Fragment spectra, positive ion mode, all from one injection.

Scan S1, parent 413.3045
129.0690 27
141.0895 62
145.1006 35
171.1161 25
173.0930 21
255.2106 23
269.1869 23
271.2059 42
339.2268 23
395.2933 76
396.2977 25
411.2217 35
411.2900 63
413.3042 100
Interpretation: The ion is C27H41O3+. It comes off at 4.2 min.

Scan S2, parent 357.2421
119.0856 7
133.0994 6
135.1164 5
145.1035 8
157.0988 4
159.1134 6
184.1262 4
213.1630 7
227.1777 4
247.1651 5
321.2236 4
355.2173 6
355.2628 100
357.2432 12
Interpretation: Ion formula probably C23H33O3+. Much of the strong signal is not assigned to this ion. It comes off at 4.3 min.

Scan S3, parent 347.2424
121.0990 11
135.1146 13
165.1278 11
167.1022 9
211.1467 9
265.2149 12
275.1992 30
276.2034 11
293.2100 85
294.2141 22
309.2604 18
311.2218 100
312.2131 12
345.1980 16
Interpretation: Ion C18H35O6+, likely [M+H]+ of C18H34O6; structure open. Class: Fatty Acyls. It comes off at 4.4 min.
Structure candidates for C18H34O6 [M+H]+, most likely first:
  0.38 Phloionic acid, O=C(O)CCCCCCCC(O)C(O)CCCCCCCC(=O)O
  0.62 something else
Annotated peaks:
  311.2218 C18H31O4+ (2 H2O lost)
  293.2100 C18H29O3+ (3 H2O lost)
  275.1992 C18H27O2+ (H8O4 lost)
  265.2149 C17H29O2+ (CH6O4 lost)

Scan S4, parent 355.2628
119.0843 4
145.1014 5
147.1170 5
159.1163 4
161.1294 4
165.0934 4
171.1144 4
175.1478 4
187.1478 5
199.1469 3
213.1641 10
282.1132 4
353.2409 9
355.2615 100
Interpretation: The ion is C24H35O2+. It comes off at 4.4 min.

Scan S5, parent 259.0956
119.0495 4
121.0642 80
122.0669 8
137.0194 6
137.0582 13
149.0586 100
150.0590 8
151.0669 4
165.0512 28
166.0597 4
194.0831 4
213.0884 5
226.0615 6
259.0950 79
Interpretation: Ion C15H15O4+, likely [M+H]+ of C15H14O4; structure open. This scan alone may not settle the call. It comes off at 4.4 min.
Annotated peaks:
  259.0950 C15H15O4+ (precursor)
  213.0884 C14H13O2+ (CH2O2 lost)
  149.0586 C9H9O2+
  137.0582 C8H9O2+
  121.0642 C8H9O+
  119.0495 C8H7O+

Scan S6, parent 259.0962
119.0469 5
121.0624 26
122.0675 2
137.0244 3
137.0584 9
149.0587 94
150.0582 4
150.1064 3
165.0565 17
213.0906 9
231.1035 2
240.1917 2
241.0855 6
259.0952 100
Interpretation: Ion C15H15O4+, likely [M+H]+ of C15H14O4; structure open. This scan alone may not settle the call. It comes off at 4.4 min.
Annotated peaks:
  259.0952 C15H15O4+ (precursor)
  241.0855 C15H13O3+ (H2O lost)
  213.0906 C14H13O2+ (CH2O2 lost)
  149.0587 C9H9O2+
  137.0584 C8H9O2+

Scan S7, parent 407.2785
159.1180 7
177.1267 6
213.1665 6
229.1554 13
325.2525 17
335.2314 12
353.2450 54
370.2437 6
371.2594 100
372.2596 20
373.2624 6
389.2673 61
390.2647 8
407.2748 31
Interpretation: The ion is C24H39O5+. This scan alone may not settle the call. It comes off at 4.4 min.

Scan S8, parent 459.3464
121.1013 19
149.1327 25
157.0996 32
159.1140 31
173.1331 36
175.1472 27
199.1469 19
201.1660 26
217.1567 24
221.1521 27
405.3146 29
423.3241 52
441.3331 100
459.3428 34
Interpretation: Ion C29H47O4+, likely [M+H]+ of C29H46O4; structure open. It comes off at 4.4 min.
Annotated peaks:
  459.3428 C29H47O4+ (precursor)
  441.3331 C29H45O3+ (H2O lost)
  423.3241 C29H43O2+ (2 H2O lost)
  405.3146 C29H41O+ (3 H2O lost)
  221.1521 C14H21O2+
  217.1567 C15H21O+
  199.1469 C15H19+
  175.1472 C13H19+
  157.0996 C12H13+
  149.1327 C11H17+
  121.1013 C9H13+

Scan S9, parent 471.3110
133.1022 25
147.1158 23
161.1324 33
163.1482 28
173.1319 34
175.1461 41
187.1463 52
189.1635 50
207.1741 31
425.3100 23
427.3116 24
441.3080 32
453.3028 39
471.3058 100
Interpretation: Ion formula probably C29H43O5+. It comes off at 4.5 min.

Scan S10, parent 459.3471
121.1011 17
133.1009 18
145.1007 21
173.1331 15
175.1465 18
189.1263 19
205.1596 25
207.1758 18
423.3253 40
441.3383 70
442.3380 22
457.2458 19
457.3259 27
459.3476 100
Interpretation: The ion is C29H47O4+. This scan alone may not settle the call. It comes off at 4.5 min.

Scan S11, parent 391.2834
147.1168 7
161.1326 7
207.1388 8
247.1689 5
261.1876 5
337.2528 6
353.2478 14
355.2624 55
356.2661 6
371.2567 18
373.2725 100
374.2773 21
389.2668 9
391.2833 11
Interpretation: Tentatively cholic acid, CC(CCC(=O)O)C1CCC2C3C(O)CC4CC(O)CCC4(C)C3CC(O)C12C or a related isomer (C24H40O5, [M+H-H2O]+). Class: Steroids and steroid derivatives. It comes off at 4.5 min.
Structure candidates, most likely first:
  0.06 3beta-Hydroxy-11-oxo-5beta-cholan-24-oic Acid, CC(CCC(=O)O)C1CCC2C3CCC4CC(O)CCC4(C)C3C(=O)CC12C as [M+H]+
  0.04 cholic acid, CC(CCC(=O)O)C1CCC2C3C(O)CC4CC(O)CCC4(C)C3CC(O)C12C as [M+H-H2O]+
  0.04 3a,7k-chenodeoxy-cholic-acid, CC(CCC(=O)O)C1CCC2C3C(=O)CC4CC(O)CCC4(C)C3CCC12C as [M+H]+
  0.86 something else
Annotated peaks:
  391.2833 C24H39O4+ (precursor)
  373.2725 C24H37O3+ (H2O lost)
  355.2624 C24H35O2+ (2 H2O lost)
  337.2528 C24H33O+ (3 H2O lost)
  247.1689 C16H23O2+
  161.1326 C12H17+
  147.1168 C11H15+

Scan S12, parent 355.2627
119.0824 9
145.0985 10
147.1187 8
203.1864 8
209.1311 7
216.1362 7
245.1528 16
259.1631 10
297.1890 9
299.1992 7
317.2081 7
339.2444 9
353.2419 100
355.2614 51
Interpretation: Ion formula probably C24H35O2+. Possibly formed in the source. Much of the strong signal is not assigned to this ion. It comes off at 4.6 min.

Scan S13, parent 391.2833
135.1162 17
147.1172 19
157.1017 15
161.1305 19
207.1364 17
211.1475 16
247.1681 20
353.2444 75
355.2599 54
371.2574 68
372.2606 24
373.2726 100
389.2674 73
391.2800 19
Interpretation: The ion is C24H39O4+. It comes off at 4.6 min.

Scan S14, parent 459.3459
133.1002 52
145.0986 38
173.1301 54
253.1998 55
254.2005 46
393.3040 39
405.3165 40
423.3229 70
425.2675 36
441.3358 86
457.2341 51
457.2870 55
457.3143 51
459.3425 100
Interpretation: The ion is C29H47O4+. It comes off at 4.6 min.

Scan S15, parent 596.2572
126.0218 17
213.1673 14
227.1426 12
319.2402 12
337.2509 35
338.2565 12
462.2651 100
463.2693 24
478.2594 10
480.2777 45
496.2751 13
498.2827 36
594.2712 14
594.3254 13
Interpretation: Tentatively 3-Sulfocholyltaurine, CC(CCC(=O)NCCS(=O)(=O)O)C1CCC2C3C(O)CC4CC(OS(=O)(=O)O)CCC4(C)C3CC(O)C12C or a related isomer (C26H45NO10S2, [M+H]+). Class: Steroids and steroid derivatives. It comes off at 4.6 min.
Structure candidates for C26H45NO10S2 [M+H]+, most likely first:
  0.32 3-Sulfocholyltaurine, CC(CCC(=O)NCCS(=O)(=O)O)C1CCC2C3C(O)CC4CC(OS(=O)(=O)O)CCC4(C)C3CC(O)C12C
  0.07 CC(CCC(=O)NCCS(=O)(=O)O)C1CCC2C3C(OS(=O)(=O)O)CC4CC(O)CCC4(C)C3CC(O)C12C
  0.03 CC(CCC(=O)NCCS(=O)(=O)O)C1CCC2C3C(OS(=O)(=O)O)C(O)C4CC(O)CCC4(C)C3CCC12C
  0.58 something else
Annotated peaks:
  496.2751 C23H46NO6S2+ (C3O4 lost)
  478.2594 C22H40NO10+
  337.2509 C24H33O+
  319.2402 C24H31+
  227.1426 C16H19O+
  213.1673 C13H25S+
  126.0218 C2H8NO3S+

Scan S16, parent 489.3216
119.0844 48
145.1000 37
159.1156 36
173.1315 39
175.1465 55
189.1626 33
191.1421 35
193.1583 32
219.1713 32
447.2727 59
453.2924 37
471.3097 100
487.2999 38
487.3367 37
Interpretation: Neutral losses: H2O to 471.3097, C3H6 to 447.2727. Fragments with one fitting formula: 173.1315 C13H17+, 159.1156 C12H15+, 145.1000 C11H13+, 119.0844 C9H11+. It comes off at 4.6 min.

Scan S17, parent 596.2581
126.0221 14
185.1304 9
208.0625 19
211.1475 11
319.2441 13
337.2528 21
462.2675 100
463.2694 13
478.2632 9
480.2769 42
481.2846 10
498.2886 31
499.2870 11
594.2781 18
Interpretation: Tentatively 3-Sulfocholyltaurine, CC(CCC(=O)NCCS(=O)(=O)O)C1CCC2C3C(O)CC4CC(OS(=O)(=O)O)CCC4(C)C3CC(O)C12C or a related isomer (C26H45NO10S2, [M+H]+). Class: Steroids and steroid derivatives. It comes off at 4.6 min.
Structure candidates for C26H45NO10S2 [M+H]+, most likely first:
  0.32 3-Sulfocholyltaurine, CC(CCC(=O)NCCS(=O)(=O)O)C1CCC2C3C(O)CC4CC(OS(=O)(=O)O)CCC4(C)C3CC(O)C12C
  0.07 CC(CCC(=O)NCCS(=O)(=O)O)C1CCC2C3C(OS(=O)(=O)O)CC4CC(O)CCC4(C)C3CC(O)C12C
  0.03 CC(CCC(=O)NCCS(=O)(=O)O)C1CCC2C3C(OS(=O)(=O)O)C(O)C4CC(O)CCC4(C)C3CCC12C
  0.58 something else
Annotated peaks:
  499.2870 C26H43O9+ (H3NOS2 lost)
  498.2886 C26H44NO6S+ (H2O4S lost)
  211.1475 C16H19+
  208.0625 C7H14NO4S+
  185.1304 C14H17+
  126.0221 C2H8NO3S+

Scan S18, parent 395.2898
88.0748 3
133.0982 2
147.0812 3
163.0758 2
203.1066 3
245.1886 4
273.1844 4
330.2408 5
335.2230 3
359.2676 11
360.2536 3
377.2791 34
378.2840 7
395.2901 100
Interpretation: Ion formula probably C25H40NaO2+. This ion alone may not settle the call. It comes off at 4.6 min.
Annotated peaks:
  395.2901 C25H40NaO2+ (precursor)
  377.2791 C25H38NaO+ (H2O lost)
  273.1844 C18H25O2+
  245.1886 C17H25O+
  203.1066 C13H15O2+

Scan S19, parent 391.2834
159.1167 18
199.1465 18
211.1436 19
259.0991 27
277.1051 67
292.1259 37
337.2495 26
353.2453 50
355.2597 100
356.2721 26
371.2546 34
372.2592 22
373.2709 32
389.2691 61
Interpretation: The ion is C24H39O4+. It comes off at 4.6 min.

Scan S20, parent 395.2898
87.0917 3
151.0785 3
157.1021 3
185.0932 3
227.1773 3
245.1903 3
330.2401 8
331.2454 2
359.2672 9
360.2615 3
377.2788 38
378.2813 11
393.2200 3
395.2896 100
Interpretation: Ion formula probably C25H40NaO2+. This ion alone may not settle the call. It comes off at 4.6 min.
Annotated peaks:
  395.2896 C25H40NaO2+ (precursor)
  377.2788 C25H38NaO+ (H2O lost)
  185.0932 C11H14NaO+

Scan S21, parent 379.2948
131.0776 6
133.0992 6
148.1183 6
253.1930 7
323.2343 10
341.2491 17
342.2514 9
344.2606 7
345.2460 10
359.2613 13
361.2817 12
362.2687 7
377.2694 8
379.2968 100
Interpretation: Neutral losses: NH3 to 362.2687, H2O to 361.2817. It comes off at 4.6 min.

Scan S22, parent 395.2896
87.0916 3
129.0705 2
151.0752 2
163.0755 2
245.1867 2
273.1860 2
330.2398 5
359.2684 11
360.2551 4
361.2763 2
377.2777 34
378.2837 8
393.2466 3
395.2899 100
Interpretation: Neutral losses: H2O to 377.2777, 2 H2O to 359.2684. Formula candidates: C22H39N2O4+ (58% of fragment height). Top candidate: [M+H]+ of C22H38N2O4. Assuming C22H39N2O4+: fragments: 377.2777 C22H37N2O3+, 359.2684 C22H35N2O2+, 330.2398 C21H32NO2+, 163.0755 C10H11O2+, 151.0752 C9H11O2+, 87.0916 C4H11N2+. It comes off at 4.7 min.

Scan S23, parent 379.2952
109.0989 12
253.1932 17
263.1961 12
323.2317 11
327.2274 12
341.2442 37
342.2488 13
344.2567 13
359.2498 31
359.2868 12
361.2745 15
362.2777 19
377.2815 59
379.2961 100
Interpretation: Ion formula probably C22H39N2O3+. This scan alone may not settle the call. It comes off at 4.7 min.

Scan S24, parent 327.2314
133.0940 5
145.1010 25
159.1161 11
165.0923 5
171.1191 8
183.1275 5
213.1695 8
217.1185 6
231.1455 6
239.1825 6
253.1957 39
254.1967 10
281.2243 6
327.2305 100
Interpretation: The ion is C22H31O2+. It comes off at 4.7 min.

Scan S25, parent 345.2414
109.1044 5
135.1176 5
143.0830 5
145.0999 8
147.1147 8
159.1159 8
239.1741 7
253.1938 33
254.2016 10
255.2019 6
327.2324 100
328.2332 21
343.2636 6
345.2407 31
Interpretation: The ion is C22H33O3+. This scan alone may not settle the call. It comes off at 4.7 min.

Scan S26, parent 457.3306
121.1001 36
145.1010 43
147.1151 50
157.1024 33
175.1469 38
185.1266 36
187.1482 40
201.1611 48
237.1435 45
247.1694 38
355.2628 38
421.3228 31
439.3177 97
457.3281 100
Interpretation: The ion is C29H45O4+. Much of the strong signal is not assigned to this ion. It comes off at 4.7 min.

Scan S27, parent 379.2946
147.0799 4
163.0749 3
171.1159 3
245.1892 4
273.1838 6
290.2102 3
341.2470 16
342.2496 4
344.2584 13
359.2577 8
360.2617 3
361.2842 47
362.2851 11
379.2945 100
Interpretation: Ion C22H39N2O3+, likely [M+H]+ of C22H38N2O3; structure open. It comes off at 4.8 min.
Annotated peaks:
  379.2945 C22H39N2O3+ (precursor)
  361.2842 C22H37N2O2+ (H2O lost)
  344.2584 C22H34NO2+ (H2O + NH3 lost)
  290.2102 C18H28NO2+ (C4H11NO lost)
  245.1892 C17H25O+
  171.1159 C13H15+
  163.0749 C10H11O2+
  147.0799 C10H11O+

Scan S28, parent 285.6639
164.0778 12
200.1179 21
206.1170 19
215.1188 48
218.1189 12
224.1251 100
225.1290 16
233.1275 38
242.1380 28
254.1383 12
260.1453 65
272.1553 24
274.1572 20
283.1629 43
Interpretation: No annotation. It comes off at 4.8 min.

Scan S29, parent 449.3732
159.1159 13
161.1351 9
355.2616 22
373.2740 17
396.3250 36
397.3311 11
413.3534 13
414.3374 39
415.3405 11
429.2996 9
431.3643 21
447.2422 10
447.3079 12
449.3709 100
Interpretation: Ion formula probably C27H49N2O3+. It comes off at 4.8 min.

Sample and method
Species: Mus musculus
Instrument: Bruker impact HD (Q-TOF)
Preparation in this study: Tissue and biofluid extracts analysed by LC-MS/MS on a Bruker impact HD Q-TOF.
Run details: time: embryonic day 17.5; treatment: poly(I:C) (maternal immune stimulation); material: feces
Project: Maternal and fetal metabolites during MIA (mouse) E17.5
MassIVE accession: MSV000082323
